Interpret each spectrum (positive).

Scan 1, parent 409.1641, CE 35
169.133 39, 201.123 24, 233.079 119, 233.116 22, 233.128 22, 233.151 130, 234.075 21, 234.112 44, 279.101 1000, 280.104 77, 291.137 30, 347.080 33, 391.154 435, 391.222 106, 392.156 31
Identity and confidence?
Best ion formula, uncertain: C15H30NaO11+. This ion alone may not settle the call. Much of the strong signal is not assigned to this ion.

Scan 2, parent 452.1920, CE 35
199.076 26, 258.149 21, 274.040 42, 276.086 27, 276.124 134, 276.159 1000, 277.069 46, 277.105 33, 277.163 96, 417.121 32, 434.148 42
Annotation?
Tentatively CC(C)NCC(O)COc1ccc(OC2OC(C(=O)O)C(O)C(O)C2O)c2ccccc12 or a related isomer (C22H29NO9, [M+H]+). Class: Organooxygen compounds.
Chance of each structure for C22H29NO9 [M+H]+: CC(C)NCC(O)COc1ccc(OC2OC(C(=O)O)C(O)C(O)C2O)c2ccccc12 (0.53); CC(C)NCC(COc1ccc(O)c2ccccc12)OC1OC(C(=O)O)C(O)C(O)C1O (0.11); none of these (0.36)
Peak formulas, by exact mass: 276.124 C15H18NO4+; 276.159 C16H22NO3+; 277.069 C14H13O6+

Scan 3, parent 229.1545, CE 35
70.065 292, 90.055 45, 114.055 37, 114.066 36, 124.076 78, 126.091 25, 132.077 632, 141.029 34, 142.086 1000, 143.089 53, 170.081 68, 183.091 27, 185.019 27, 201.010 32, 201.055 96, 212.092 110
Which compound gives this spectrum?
Best ion formula, uncertain: C11H21N2O3+.
Peak formulas, by exact mass: 70.065 C4H8N+; 90.055 C3H8NO2+; 124.076 C7H10NO+; 142.086 C7H12NO2+ loss of C4H9NO; 170.081 C8H12NO3+ loss of C3H9N

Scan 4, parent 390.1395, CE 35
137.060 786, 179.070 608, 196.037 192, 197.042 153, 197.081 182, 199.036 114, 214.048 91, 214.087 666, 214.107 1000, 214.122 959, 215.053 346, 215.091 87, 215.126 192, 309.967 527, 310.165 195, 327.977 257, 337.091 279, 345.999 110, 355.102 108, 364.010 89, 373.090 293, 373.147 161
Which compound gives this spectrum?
Best ion formula, uncertain: C16H24NO10+.
Peak formulas, by exact mass: 137.060 C8H9O2+; 179.070 C10H11O3+; 197.081 C10H13O4+; 214.087 C13H12NO2+; 214.107 C10H16NO4+; 214.122 C14H16NO+; 337.091 C16H17O8+ loss of 2 H2O + NH3; 355.102 C16H19O9+ loss of H2O + NH3

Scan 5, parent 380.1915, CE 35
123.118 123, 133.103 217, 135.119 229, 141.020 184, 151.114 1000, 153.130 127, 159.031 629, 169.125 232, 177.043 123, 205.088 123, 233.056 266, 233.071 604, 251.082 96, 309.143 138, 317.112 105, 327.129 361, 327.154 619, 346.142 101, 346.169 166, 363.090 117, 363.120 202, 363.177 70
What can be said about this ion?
Best ion formula, uncertain: C16H30NO9+. Much of the strong signal is not assigned to this ion.

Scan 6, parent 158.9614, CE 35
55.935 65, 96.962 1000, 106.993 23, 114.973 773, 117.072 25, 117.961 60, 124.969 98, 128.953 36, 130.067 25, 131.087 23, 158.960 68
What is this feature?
Reads as inorganic or metal-containing ion.

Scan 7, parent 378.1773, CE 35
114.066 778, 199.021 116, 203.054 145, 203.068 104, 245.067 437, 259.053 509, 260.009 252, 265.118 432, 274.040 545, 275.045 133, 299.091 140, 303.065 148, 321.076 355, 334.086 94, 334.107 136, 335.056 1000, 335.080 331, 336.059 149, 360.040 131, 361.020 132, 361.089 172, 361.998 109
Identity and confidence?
Reads as metal adduct ion.

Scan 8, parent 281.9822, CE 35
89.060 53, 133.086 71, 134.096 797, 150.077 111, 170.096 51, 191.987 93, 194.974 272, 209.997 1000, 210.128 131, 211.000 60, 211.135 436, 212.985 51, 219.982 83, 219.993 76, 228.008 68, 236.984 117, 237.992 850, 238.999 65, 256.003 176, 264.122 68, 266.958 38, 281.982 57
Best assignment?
Reads as iron adduct ion (FeC10H10O6+).

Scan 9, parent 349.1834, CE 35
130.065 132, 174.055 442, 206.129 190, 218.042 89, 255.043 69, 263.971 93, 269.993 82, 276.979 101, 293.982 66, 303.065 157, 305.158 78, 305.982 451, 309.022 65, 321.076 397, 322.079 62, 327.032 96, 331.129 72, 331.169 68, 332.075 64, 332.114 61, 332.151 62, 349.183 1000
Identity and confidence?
Best ion formula, uncertain: C16H29O8+. This ion alone may not settle the call. Much of the strong signal is not assigned to this ion.

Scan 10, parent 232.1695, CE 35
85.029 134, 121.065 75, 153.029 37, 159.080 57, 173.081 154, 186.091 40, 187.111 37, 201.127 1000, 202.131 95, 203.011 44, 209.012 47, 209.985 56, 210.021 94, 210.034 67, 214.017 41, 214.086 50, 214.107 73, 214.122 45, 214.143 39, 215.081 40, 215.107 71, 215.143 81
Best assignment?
Best ion formula, uncertain: C15H22NO+.
Peak formulas, by exact mass: 121.065 C8H9O+; 159.080 C11H11O+ loss of C4H11N; 201.127 C14H17O+ loss of CH5N; 215.143 C15H19O+ loss of NH3

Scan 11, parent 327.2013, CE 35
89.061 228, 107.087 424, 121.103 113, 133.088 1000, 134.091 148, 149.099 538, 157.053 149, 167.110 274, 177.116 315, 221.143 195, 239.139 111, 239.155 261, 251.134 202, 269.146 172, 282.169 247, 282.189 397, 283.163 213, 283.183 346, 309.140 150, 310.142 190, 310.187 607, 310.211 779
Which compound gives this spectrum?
Best ion formula, uncertain: C14H31O8+. Much of the strong signal is not assigned to this ion.

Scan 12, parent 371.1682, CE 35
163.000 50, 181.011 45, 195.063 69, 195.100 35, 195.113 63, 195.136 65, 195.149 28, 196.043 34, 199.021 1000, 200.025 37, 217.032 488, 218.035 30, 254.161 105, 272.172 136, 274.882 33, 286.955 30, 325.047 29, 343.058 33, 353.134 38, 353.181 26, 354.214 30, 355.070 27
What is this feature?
Best ion formula, uncertain: C16H28NaO8+.
Peak formulas, by exact mass: 181.011 C6H6NaO5+; 195.063 C8H12NaO4+; 195.136 C10H20NaO2+; 199.021 C6H8NaO6+; 217.032 C6H10NaO7+

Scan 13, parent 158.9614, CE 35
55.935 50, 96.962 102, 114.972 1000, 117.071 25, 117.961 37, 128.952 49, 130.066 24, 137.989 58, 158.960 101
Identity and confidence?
Reads as inorganic or metal-containing ion.

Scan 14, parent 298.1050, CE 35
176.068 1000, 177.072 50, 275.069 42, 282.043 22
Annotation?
Best ion formula, uncertain: C15H17NNaO4+.
Chance of each structure for C15H17NO4 [M+Na]+: 3-benzoyloxy-8-azabicyclo[3.2.1]octane-2-carboxylic acid, O=C(OC1CC2CCC(N2)C1C(=O)O)c1ccccc1 (0.34); CN1C2CC(O)(OC(=O)c3ccccc3)CC1C1OC12 (0.06); CN1C2CC(OC(=O)c3ccccc3)CC1C(O)C2=O (in silico) (0.03); none of these (0.57)
Peak formulas, by exact mass: 176.068 C8H11NNaO2+

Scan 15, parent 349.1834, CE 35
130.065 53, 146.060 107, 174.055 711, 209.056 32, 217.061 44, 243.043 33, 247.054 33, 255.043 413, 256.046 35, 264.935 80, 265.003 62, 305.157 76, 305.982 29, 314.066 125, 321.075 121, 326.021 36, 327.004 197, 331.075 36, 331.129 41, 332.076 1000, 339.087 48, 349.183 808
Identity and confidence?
Ion formula C14H30NaO8+; adduct and structure open. This scan alone may not settle the call. Much of the strong signal is not assigned to this ion.

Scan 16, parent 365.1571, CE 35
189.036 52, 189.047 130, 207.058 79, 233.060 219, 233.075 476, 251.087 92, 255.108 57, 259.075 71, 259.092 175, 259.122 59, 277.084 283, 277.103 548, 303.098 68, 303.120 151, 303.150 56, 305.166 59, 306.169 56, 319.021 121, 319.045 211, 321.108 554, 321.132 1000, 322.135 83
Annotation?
Best ion formula, uncertain: C17H26NaO7+.
Peak formulas, by exact mass: 189.036 C5H10NaO6+; 251.087 C11H16NaO5+; 259.092 C13H16NaO4+; 277.103 C13H18NaO5+ loss of C4H8O2

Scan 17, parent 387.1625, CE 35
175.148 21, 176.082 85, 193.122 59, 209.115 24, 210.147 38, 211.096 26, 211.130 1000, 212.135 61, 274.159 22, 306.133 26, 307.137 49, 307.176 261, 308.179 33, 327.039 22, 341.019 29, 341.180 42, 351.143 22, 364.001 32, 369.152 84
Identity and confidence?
Best ion formula, uncertain: C16H28NaO9+.
Peak formulas, by exact mass: 193.122 C12H17O2+; 211.130 C10H20NaO3+; 307.176 C14H27O7+ loss of C2HNaO2; 369.152 C16H26NaO8+ loss of H2O

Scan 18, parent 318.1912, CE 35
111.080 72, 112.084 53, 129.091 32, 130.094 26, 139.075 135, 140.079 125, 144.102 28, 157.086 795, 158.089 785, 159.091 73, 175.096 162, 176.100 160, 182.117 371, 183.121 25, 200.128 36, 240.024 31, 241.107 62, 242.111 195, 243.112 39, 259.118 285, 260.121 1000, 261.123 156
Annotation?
Best ion formula, uncertain: C15H28NO6+. Much of the strong signal is not assigned to this ion.

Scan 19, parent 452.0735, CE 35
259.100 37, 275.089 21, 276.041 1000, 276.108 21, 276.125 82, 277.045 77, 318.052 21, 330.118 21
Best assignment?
[M+Na]+ of C16H19N3O9S; best candidate, uncertain: Cc1cc(N(C2OC(C(=O)O)C(O)C(O)C2O)S(=O)(=O)c2ccc(N)cc2)no1.
Chance of each structure for C16H19N3O9S [M+Na]+: Cc1cc(N(C2OC(C(=O)O)C(O)C(O)C2O)S(=O)(=O)c2ccc(N)cc2)no1 (0.70); none of these (0.30)
Peak formulas, by exact mass: 276.041 C10H11N3NaO3S+; 276.125 C15H18NO4+

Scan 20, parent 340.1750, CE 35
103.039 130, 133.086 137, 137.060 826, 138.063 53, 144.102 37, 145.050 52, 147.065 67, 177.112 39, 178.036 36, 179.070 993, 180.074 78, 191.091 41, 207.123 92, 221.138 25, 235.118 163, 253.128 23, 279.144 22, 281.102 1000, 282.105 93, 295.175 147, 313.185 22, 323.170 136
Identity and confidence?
Likely formula C17H25NO6 ([M+H]+, ion C17H26NO6+).
Peak formulas, by exact mass: 103.039 C4H7O3+; 133.086 C6H13O3+; 137.060 C8H9O2+; 145.050 C6H9O4+; 147.065 C6H11O4+; 179.070 C10H11O3+; 191.091 C8H15O5+; 207.123 C9H19O5+; 235.118 C10H19O6+; 281.102 C14H17O6+ loss of C3H9N

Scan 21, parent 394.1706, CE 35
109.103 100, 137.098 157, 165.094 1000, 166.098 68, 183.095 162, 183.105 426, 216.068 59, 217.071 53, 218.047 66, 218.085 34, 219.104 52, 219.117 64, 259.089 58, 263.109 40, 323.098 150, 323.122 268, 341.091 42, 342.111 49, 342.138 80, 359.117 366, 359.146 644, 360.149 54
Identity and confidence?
Best ion formula, uncertain: C16H28NO10+. Much of the strong signal is not assigned to this ion.

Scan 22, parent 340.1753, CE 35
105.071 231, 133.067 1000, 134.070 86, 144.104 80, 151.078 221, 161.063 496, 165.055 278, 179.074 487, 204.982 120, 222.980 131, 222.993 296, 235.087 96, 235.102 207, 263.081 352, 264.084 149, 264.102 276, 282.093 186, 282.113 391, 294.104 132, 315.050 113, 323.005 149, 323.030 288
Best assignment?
Best ion formula, uncertain: C17H26NO6+. Much of the strong signal is not assigned to this ion.
